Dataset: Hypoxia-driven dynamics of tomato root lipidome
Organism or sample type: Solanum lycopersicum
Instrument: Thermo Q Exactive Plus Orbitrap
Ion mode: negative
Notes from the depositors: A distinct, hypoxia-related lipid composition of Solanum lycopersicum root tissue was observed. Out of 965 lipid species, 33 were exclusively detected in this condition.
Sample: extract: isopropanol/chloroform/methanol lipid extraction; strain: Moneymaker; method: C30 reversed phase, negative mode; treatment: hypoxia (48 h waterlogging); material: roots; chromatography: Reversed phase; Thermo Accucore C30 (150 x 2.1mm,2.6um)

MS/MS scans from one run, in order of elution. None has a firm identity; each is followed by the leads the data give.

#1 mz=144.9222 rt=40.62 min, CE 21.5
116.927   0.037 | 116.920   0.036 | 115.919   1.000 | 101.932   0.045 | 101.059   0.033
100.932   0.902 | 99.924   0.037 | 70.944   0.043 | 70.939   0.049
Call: Likely inorganic or metal-containing ion.

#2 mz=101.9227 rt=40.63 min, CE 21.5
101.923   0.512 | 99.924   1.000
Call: Likely inorganic or metal-containing ion. This scan alone may not settle the call. The spectrum may be mixed.

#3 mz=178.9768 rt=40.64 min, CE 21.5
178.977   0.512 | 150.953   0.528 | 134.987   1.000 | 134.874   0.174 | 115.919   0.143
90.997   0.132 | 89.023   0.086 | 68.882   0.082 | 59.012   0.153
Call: Likely inorganic or metal-containing ion.

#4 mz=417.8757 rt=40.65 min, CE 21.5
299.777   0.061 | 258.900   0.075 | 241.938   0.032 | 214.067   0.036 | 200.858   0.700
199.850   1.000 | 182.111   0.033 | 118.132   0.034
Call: Likely inorganic or metal-containing ion.

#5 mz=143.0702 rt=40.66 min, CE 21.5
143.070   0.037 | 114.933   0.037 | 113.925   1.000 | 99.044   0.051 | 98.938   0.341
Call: Likely inorganic or metal-containing ion. The spectrum may be mixed.

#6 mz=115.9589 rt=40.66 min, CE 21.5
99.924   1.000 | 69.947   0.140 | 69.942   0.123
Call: Likely inorganic or metal-containing ion. This scan alone may not settle the call. The spectrum may be mixed.

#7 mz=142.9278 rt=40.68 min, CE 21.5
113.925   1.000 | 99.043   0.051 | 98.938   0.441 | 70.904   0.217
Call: Likely inorganic or metal-containing ion. This scan alone may not settle the call.

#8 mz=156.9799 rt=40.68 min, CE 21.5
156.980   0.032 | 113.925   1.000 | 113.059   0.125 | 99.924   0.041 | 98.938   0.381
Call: Likely inorganic or metal-containing ion.
